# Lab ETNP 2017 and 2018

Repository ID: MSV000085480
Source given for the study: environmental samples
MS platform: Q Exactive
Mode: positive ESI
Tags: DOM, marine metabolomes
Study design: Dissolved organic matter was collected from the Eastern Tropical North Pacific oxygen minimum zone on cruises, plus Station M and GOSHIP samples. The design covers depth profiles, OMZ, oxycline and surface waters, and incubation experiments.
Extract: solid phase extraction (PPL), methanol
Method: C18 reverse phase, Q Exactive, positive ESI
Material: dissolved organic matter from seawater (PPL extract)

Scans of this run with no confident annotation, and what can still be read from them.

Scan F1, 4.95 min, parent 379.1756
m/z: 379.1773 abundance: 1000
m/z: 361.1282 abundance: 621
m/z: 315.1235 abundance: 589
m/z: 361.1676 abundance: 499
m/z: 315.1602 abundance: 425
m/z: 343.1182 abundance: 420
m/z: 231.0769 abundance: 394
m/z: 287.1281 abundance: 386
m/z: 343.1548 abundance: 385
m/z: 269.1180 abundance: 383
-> C20H27O7+; most likely C20H26O7 as [M+H]+. No structure assigned. (p = 0.92).
Peaks: 379.1773 C20H27O7+ precursor; 343.1548 C20H23O5+ (2 H2O lost); 315.1602 C19H23O4+ (CH2O2 + H2O lost); 315.1235 C18H19O5+ (C2H8O2 lost); 287.1281 C17H19O4+ (C3H8O3 lost); 269.1180 C17H17O3+ (C3H10O4 lost)

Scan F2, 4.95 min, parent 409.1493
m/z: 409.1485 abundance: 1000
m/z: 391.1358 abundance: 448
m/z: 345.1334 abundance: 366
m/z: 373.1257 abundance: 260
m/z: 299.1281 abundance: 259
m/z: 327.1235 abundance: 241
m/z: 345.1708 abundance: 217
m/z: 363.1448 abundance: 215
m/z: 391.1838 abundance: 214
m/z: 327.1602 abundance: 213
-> Ion formula C20H25O9+; adduct and structure open. (p = 1.00).
Peaks: 409.1485 C20H25O9+ precursor; 363.1448 C19H23O7+ (CH2O2 lost); 345.1334 C19H21O6+ (CH2O2 + H2O lost); 327.1235 C19H19O5+ (CH6O4 lost); 299.1281 C18H19O4+ (C2H6O5 lost)

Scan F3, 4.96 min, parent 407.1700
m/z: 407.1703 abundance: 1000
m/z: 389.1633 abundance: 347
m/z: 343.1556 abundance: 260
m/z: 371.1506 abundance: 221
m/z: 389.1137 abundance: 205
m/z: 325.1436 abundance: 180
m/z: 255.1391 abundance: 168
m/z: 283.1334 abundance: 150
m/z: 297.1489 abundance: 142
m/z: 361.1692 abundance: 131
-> C21H27O8+; most likely C21H26O8 as [M+H]+. No structure assigned. (p = 0.86).
Peaks: 407.1703 C21H27O8+ precursor; 325.1436 C20H21O4+ (CH6O4 lost); 297.1489 C19H21O3+ (C2H6O5 lost); 283.1334 C18H19O3+ (C3H8O5 lost); 255.1391 C17H19O2+ (C4H8O6 lost)

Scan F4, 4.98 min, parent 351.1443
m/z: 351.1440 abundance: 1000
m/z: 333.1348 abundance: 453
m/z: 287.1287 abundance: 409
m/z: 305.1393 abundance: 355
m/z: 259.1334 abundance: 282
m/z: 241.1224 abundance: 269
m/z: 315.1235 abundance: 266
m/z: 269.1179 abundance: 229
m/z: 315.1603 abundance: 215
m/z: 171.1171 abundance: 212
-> C18H23O7+; most likely C18H22O7 as [M+H]+. No structure assigned. (p = 0.89).
Peaks: 351.1440 C18H23O7+ precursor; 315.1235 C18H19O5+ (2 H2O lost); 305.1393 C17H21O5+ (CH2O2 lost); 287.1287 C17H19O4+ (CH2O2 + H2O lost); 269.1179 C17H17O3+ (CH6O4 lost); 259.1334 C16H19O3+ (C2H4O4 lost); 241.1224 C16H17O2+ (C2H6O5 lost); 171.1171 C13H15+ (C5H8O7 lost)

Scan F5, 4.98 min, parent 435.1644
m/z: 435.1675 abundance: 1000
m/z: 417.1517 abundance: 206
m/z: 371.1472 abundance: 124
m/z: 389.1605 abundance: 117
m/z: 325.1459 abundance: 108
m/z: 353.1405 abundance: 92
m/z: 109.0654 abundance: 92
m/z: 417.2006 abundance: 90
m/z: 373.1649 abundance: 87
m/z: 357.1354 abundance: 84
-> Ion formula C22H27O9+; adduct and structure open. A better scan would help confirm this.

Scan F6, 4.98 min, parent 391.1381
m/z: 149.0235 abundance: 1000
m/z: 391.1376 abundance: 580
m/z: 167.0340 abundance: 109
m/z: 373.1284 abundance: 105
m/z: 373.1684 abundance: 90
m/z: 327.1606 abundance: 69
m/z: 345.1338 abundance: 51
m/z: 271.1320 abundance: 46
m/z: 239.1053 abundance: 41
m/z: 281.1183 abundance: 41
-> Neutral losses: H2O to 373.1284. Candidate ion formulas, none certain: C20H23O8+ (63% of fragment height). Top candidate: [M+H]+ of C20H22O8. If C20H23O8+: assigned ions: 373.1284 C20H21O7+, 345.1338 C19H21O6+, 281.1183 C18H17O3+, 167.0340 C8H7O4+, 149.0235 C8H5O3+.

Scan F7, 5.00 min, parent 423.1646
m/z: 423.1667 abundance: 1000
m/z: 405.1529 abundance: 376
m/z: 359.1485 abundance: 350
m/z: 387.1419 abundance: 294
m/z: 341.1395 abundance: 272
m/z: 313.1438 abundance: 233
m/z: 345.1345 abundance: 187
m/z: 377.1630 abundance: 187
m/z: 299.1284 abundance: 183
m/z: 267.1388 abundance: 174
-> C21H27O9+; most likely C21H26O9 as [M+H]+. No structure assigned. Class: Prenol lipids. (p = 0.93).
Peaks: 423.1667 C21H27O9+ precursor; 359.1485 C20H23O6+ (CH2O2 + H2O lost); 345.1345 C19H21O6+ (C2H6O3 lost); 341.1395 C20H21O5+ (CH6O4 lost); 313.1438 C19H21O4+ (C2H6O5 lost); 299.1284 C18H19O4+ (C3H8O5 lost); 267.1388 C18H19O2+ (C3H8O7 lost)

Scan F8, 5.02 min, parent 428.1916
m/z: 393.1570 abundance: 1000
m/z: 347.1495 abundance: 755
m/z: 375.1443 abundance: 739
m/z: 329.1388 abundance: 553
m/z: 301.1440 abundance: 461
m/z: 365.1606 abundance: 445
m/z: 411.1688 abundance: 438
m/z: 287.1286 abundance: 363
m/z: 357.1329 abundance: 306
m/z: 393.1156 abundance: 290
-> C20H30NO9+; most likely C20H26O9 as [M+NH4]+. No structure assigned. (p = 0.96).
Peaks: 375.1443 C20H23O7+ (2 H2O + NH3 lost); 365.1606 C19H25O7+ (CH5NO2 lost); 357.1329 C20H21O6+ (H9NO3 lost); 347.1495 C19H23O6+ (CH7NO3 lost); 329.1388 C19H21O5+ (CH9NO4 lost); 301.1440 C18H21O4+ (C2H9NO5 lost); 287.1286 C17H19O4+ (C3H11NO5 lost)

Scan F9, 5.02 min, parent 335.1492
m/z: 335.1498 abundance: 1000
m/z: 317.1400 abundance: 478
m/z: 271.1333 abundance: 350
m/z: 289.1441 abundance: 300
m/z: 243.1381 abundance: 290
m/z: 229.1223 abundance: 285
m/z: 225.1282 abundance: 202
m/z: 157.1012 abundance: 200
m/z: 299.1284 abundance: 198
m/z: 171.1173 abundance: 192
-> C18H23O6+; most likely C18H22O6 as [M+H]+. No structure assigned. (p = 0.74).
Peaks: 335.1498 C18H23O6+ precursor; 299.1284 C18H19O4+ (2 H2O lost); 289.1441 C17H21O4+ (CH2O2 lost); 271.1333 C17H19O3+ (CH2O2 + H2O lost); 243.1381 C16H19O2+ (C2H4O4 lost); 229.1223 C15H17O2+ (C3H6O4 lost); 225.1282 C16H17O+ (C2H6O5 lost); 171.1173 C13H15+ (C5H8O6 lost); 157.1012 C12H13+ (C6H10O6 lost)

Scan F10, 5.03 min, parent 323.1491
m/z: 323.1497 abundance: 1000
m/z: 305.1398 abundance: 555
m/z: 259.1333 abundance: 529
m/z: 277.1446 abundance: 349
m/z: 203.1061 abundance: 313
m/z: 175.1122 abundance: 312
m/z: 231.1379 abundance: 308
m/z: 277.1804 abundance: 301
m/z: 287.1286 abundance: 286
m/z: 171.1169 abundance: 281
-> C17H23O6+; most likely C17H22O6 as [M+H]+. No structure assigned. (p = 0.89).
Peaks: 323.1497 C17H23O6+ precursor; 287.1286 C17H19O4+ (2 H2O lost); 277.1446 C16H21O4+ (CH2O2 lost); 259.1333 C16H19O3+ (CH2O2 + H2O lost); 231.1379 C15H19O2+ (C2H4O4 lost); 203.1061 C13H15O2+ (C4H8O4 lost); 175.1122 C12H15O+ (C5H8O5 lost); 171.1169 C13H15+ (C4H8O6 lost)

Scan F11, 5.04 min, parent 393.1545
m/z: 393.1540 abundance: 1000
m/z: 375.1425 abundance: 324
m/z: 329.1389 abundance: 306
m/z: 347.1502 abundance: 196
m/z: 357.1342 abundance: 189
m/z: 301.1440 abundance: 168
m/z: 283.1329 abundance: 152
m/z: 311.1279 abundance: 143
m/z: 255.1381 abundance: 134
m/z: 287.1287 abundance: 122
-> Ion formula C20H25O8+; adduct and structure open. (p = 1.00).
Peaks: 393.1540 C20H25O8+ precursor; 357.1342 C20H21O6+ (2 H2O lost); 347.1502 C19H23O6+ (CH2O2 lost); 329.1389 C19H21O5+ (CH2O2 + H2O lost); 311.1279 C19H19O4+ (CH6O4 lost); 301.1440 C18H21O4+ (C2H4O4 lost); 287.1287 C17H19O4+ (C3H6O4 lost); 283.1329 C18H19O3+ (C2H6O5 lost); 255.1381 C17H19O2+ (C3H6O6 lost)

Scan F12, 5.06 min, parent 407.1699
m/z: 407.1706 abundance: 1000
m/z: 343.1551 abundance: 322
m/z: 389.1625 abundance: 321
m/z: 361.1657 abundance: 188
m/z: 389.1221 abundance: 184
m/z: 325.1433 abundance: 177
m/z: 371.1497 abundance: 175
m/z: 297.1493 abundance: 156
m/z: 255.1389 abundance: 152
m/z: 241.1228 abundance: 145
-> C21H27O8+; most likely C21H26O8 as [M+H]+. No structure assigned. (p = 0.86).
Peaks: 407.1706 C21H27O8+ precursor; 371.1497 C21H23O6+ (2 H2O lost); 361.1657 C20H25O6+ (CH2O2 lost); 343.1551 C20H23O5+ (CH2O2 + H2O lost); 325.1433 C20H21O4+ (CH6O4 lost); 297.1493 C19H21O3+ (C2H6O5 lost); 255.1389 C17H19O2+ (C4H8O6 lost); 241.1228 C16H17O2+ (C5H10O6 lost)

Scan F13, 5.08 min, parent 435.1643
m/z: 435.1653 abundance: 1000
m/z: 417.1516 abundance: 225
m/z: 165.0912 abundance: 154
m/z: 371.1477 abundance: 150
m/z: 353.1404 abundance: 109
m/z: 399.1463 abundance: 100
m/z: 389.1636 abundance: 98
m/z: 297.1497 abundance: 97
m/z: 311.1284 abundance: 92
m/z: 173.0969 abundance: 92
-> C22H27O9+; most likely C22H26O9 as [M+H]+. No structure assigned. A better scan would help confirm this. (p = 0.73).
Peaks: 435.1653 C22H27O9+ precursor; 311.1284 C19H19O4+ (C3H8O5 lost); 297.1497 C19H21O3+ (C3H6O6 lost); 173.0969 C12H13O+; 165.0912 C10H13O2+

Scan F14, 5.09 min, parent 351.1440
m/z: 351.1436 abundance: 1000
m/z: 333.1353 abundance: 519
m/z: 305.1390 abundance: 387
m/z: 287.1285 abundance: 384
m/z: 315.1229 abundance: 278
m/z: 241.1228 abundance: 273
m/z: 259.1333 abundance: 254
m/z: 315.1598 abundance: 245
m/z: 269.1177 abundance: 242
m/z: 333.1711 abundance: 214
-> C18H23O7+; most likely C18H22O7 as [M+H]+. No structure assigned. (p = 0.89).
Peaks: 351.1436 C18H23O7+ precursor; 315.1229 C18H19O5+ (2 H2O lost); 305.1390 C17H21O5+ (CH2O2 lost); 287.1285 C17H19O4+ (CH2O2 + H2O lost); 269.1177 C17H17O3+ (CH6O4 lost); 259.1333 C16H19O3+ (C2H4O4 lost); 241.1228 C16H17O2+ (C2H6O5 lost)

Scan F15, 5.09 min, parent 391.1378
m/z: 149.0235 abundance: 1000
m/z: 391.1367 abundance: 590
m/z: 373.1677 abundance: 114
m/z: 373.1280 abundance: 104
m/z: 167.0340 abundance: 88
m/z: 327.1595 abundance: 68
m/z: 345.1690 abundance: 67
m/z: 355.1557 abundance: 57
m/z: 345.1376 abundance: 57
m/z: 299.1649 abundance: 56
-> Neutral losses: H2O to 373.1280. Candidate ion formulas, none certain: C20H23O8+ (73% of fragment height). Top candidate: [M+H]+ of C20H22O8. If C20H23O8+: main product ions: 373.1280 C20H21O7+, 167.0340 C8H7O4+, 149.0235 C8H5O3+.

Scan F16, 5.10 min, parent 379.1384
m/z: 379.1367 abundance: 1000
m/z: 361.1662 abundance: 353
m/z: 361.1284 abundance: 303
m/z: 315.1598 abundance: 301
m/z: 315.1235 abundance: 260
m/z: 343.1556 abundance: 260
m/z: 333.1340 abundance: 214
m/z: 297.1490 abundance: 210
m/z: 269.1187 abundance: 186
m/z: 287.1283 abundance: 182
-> Neutral losses: H2O to 361.1284, CH2O2 to 333.1340, CH2O2 + H2O to 315.1235.

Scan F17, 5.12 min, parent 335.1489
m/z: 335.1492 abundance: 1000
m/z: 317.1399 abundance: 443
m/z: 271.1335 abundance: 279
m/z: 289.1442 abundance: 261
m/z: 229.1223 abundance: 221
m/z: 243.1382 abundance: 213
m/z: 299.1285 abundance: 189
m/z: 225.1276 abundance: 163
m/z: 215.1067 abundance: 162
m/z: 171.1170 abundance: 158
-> C18H23O6+; most likely C18H22O6 as [M+H]+. No structure assigned. (p = 0.75).
Peaks: 335.1492 C18H23O6+ precursor; 299.1285 C18H19O4+ (2 H2O lost); 289.1442 C17H21O4+ (CH2O2 lost); 271.1335 C17H19O3+ (CH2O2 + H2O lost); 243.1382 C16H19O2+ (C2H4O4 lost); 229.1223 C15H17O2+ (C3H6O4 lost); 225.1276 C16H17O+ (C2H6O5 lost); 215.1067 C14H15O2+ (C4H8O4 lost); 171.1170 C13H15+ (C5H8O6 lost)

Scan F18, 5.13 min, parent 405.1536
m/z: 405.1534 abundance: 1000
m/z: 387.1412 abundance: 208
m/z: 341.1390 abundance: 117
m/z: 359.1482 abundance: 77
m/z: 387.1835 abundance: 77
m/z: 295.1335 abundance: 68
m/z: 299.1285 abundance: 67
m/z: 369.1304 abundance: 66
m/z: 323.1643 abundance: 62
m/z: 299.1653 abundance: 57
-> Reads as metal adduct ion. (p = 0.74)

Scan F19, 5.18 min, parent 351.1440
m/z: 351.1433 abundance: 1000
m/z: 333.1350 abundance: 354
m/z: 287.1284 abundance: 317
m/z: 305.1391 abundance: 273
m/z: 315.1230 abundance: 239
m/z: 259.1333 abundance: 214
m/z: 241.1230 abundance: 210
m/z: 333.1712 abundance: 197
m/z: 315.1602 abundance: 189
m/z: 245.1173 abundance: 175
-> C18H23O7+; most likely C18H22O7 as [M+H]+. No structure assigned. (p = 0.93).
Peaks: 351.1433 C18H23O7+ precursor; 315.1230 C18H19O5+ (2 H2O lost); 305.1391 C17H21O5+ (CH2O2 lost); 287.1284 C17H19O4+ (CH2O2 + H2O lost); 259.1333 C16H19O3+ (C2H4O4 lost); 245.1173 C15H17O3+ (C3H6O4 lost); 241.1230 C16H17O2+ (C2H6O5 lost)

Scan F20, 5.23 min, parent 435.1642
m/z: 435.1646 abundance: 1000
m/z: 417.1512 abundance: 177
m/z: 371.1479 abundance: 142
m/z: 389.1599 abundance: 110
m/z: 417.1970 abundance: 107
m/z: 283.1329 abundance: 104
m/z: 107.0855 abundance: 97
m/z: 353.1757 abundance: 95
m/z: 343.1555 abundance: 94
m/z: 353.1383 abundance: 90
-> Best ion formula, uncertain: C22H27O9+. (p = 0.62).
Peaks: 435.1646 C22H27O9+ precursor; 389.1599 C21H25O7+ (CH2O2 lost); 353.1383 C21H21O5+ (CH6O4 lost); 343.1555 C20H23O5+ (C2H4O4 lost); 283.1329 C18H19O3+ (C4H8O6 lost); 107.0855 C8H11+

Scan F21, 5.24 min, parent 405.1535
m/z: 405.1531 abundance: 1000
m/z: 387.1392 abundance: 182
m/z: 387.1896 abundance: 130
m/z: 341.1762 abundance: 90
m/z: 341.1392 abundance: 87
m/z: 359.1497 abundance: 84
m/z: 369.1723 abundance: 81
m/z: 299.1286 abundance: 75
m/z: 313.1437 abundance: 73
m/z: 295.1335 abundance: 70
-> Best ion formula, uncertain: C21H25O8+. Another ion of the same compound would help confirm this. (p = 0.68).
Peaks: 405.1531 C21H25O8+ precursor; 359.1497 C20H23O6+ (CH2O2 lost); 341.1392 C20H21O5+ (CH2O2 + H2O lost); 313.1437 C19H21O4+ (C2H4O4 lost); 299.1286 C18H19O4+ (C3H6O4 lost); 295.1335 C19H19O3+ (C2H6O5 lost)

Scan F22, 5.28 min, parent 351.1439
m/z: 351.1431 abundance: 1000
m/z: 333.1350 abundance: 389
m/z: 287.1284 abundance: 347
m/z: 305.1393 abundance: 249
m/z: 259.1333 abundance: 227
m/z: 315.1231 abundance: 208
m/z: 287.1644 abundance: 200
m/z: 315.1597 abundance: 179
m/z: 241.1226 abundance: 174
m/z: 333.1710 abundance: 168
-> C18H23O7+; most likely C18H22O7 as [M+H]+. No structure assigned. (p = 0.93).
Peaks: 351.1431 C18H23O7+ precursor; 315.1231 C18H19O5+ (2 H2O lost); 305.1393 C17H21O5+ (CH2O2 lost); 287.1284 C17H19O4+ (CH2O2 + H2O lost); 259.1333 C16H19O3+ (C2H4O4 lost); 241.1226 C16H17O2+ (C2H6O5 lost)

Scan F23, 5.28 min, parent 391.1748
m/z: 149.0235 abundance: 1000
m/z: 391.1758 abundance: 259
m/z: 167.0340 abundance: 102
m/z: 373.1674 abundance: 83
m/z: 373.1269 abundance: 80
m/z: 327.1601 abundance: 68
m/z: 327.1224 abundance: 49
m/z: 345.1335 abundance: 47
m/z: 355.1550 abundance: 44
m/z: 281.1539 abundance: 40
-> C21H27O7+; most likely C21H26O7 as [M+H]+. No structure assigned. (p = 0.76).
Chance of each structure for C21H26O7 [M+H]+: Salvinorin B, COC(=O)C1CC(O)C(=O)C2C1(C)CCC1C(=O)OC(c3ccoc3)CC12C (12%); C=C1CC23CC1(O)CCC2C12C=COC(O1)C(C)(C(=O)OC)C2C3C(=O)OC (10%); CCOC(=O)C1CC(O)CC2C1C1CC3(OC(c4ccoc4)CC23C)C(=O)O1 (6%); none of these (72%)
Peaks: 391.1758 C21H27O7+ precursor; 355.1550 C21H23O5+ (2 H2O lost); 345.1335 C19H21O6+ (C2H6O lost); 327.1601 C20H23O4+ (CH2O2 + H2O lost); 327.1224 C19H19O5+ (C2H8O2 lost); 167.0340 C8H7O4+; 149.0235 C8H5O3+

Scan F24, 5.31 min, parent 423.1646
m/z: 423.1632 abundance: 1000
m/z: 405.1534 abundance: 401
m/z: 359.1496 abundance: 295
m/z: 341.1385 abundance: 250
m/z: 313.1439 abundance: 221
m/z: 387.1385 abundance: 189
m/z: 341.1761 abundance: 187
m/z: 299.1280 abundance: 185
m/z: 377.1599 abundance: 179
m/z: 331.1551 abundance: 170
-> C21H27O9+; most likely C21H26O9 as [M+H]+. No structure assigned. (p = 0.89).
Peaks: 423.1632 C21H27O9+ precursor; 377.1599 C20H25O7+ (CH2O2 lost); 359.1496 C20H23O6+ (CH2O2 + H2O lost); 341.1385 C20H21O5+ (CH6O4 lost); 331.1551 C19H23O5+ (C2H4O4 lost); 313.1439 C19H21O4+ (C2H6O5 lost); 299.1280 C18H19O4+ (C3H8O5 lost)

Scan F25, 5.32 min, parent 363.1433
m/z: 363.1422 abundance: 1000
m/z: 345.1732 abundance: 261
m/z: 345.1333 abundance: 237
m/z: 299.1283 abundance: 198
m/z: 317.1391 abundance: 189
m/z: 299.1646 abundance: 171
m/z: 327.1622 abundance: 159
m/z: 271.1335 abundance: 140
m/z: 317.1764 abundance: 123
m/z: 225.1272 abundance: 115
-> C19H23O7+; most likely C19H22O7 as [M+H]+. No structure assigned. (p = 0.89).
Peaks: 363.1422 C19H23O7+ precursor; 345.1333 C19H21O6+ (H2O lost); 317.1391 C18H21O5+ (CH2O2 lost); 299.1283 C18H19O4+ (CH2O2 + H2O lost); 271.1335 C17H19O3+ (C2H4O4 lost); 225.1272 C16H17O+ (C3H6O6 lost)

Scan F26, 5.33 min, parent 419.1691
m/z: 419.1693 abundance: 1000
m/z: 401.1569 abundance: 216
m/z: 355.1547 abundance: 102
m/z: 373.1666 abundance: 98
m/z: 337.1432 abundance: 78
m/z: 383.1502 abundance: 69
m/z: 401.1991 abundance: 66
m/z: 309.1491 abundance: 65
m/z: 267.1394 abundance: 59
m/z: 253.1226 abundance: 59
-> Best ion formula, uncertain: C22H27O8+. (p = 0.73).
Peaks: 419.1693 C22H27O8+ precursor; 383.1502 C22H23O6+ (2 H2O lost); 355.1547 C21H23O5+ (CH2O2 + H2O lost); 337.1432 C21H21O4+ (CH6O4 lost); 309.1491 C20H21O3+ (C2H6O5 lost); 253.1226 C17H17O2+ (C5H10O6 lost)

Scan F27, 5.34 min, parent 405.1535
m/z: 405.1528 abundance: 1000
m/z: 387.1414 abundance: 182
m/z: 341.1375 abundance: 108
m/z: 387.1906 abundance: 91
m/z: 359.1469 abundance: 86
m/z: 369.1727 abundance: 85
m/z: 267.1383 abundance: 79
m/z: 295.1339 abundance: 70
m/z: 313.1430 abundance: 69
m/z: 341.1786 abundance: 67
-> Reads as metal adduct ion. (p = 0.74)

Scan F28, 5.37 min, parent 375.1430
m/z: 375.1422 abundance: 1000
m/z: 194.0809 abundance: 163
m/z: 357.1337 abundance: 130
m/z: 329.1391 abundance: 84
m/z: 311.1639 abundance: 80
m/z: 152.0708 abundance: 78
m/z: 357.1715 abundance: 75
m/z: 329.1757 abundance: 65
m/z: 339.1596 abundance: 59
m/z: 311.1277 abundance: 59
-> C18H24NaO7+; most likely C18H24O7 as [M+Na]+. No structure assigned.

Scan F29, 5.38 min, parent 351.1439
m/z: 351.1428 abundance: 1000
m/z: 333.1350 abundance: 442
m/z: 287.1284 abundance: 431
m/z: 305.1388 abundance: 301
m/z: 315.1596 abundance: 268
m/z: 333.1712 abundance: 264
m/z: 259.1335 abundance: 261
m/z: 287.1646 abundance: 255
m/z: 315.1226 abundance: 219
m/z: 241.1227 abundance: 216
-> C18H23O7+; most likely C18H22O7 as [M+H]+. No structure assigned. (p = 0.88).
Peaks: 351.1428 C18H23O7+ precursor; 315.1226 C18H19O5+ (2 H2O lost); 305.1388 C17H21O5+ (CH2O2 lost); 287.1284 C17H19O4+ (CH2O2 + H2O lost); 259.1335 C16H19O3+ (C2H4O4 lost); 241.1227 C16H17O2+ (C2H6O5 lost)

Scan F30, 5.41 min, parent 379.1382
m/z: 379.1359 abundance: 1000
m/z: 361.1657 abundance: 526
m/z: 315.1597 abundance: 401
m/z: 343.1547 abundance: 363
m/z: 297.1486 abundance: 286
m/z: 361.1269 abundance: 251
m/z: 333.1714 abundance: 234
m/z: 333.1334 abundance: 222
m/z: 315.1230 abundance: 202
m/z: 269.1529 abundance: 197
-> Neutral losses: H2O to 361.1269, CH2O2 to 333.1334, CH2O2 + H2O to 315.1230.

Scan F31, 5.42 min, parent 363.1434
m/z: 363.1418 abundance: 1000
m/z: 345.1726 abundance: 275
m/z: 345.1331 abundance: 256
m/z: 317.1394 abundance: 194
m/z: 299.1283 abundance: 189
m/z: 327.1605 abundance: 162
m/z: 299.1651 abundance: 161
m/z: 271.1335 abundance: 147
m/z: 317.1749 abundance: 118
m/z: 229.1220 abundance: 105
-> Neutral losses: H2O to 345.1331, CH2O2 + H2O to 299.1283.

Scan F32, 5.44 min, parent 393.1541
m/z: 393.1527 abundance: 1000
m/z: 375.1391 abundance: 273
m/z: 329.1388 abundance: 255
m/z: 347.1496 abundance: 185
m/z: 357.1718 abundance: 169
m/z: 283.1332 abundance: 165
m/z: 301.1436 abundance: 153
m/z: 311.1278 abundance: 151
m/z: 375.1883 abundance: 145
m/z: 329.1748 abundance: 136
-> C20H25O8+; most likely C20H24O8 as [M+H]+. No structure assigned. (p = 0.88).
Peaks: 393.1527 C20H25O8+ precursor; 347.1496 C19H23O6+ (CH2O2 lost); 329.1388 C19H21O5+ (CH2O2 + H2O lost); 311.1278 C19H19O4+ (CH6O4 lost); 301.1436 C18H21O4+ (C2H4O4 lost); 283.1332 C18H19O3+ (C2H6O5 lost)

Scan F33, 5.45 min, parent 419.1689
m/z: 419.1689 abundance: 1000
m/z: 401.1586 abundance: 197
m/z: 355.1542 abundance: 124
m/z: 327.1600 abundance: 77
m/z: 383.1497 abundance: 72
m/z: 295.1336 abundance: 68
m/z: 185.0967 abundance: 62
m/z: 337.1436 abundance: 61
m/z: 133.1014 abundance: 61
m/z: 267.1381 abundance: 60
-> Best ion formula, uncertain: C22H27O8+. (p = 0.73).
Peaks: 419.1689 C22H27O8+ precursor; 383.1497 C22H23O6+ (2 H2O lost); 355.1542 C21H23O5+ (CH2O2 + H2O lost); 337.1436 C21H21O4+ (CH6O4 lost); 327.1600 C20H23O4+ (C2H4O4 lost); 295.1336 C19H19O3+ (C3H8O5 lost); 267.1381 C18H19O2+ (C4H8O6 lost); 185.0967 C13H13O+; 133.1014 C10H13+

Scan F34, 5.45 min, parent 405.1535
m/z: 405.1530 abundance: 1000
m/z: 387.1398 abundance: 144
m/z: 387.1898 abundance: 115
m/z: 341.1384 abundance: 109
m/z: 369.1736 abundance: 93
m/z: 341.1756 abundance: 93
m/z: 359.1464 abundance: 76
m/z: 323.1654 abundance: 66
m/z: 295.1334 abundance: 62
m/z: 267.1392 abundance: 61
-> Reads as metal adduct ion. (p = 0.74)
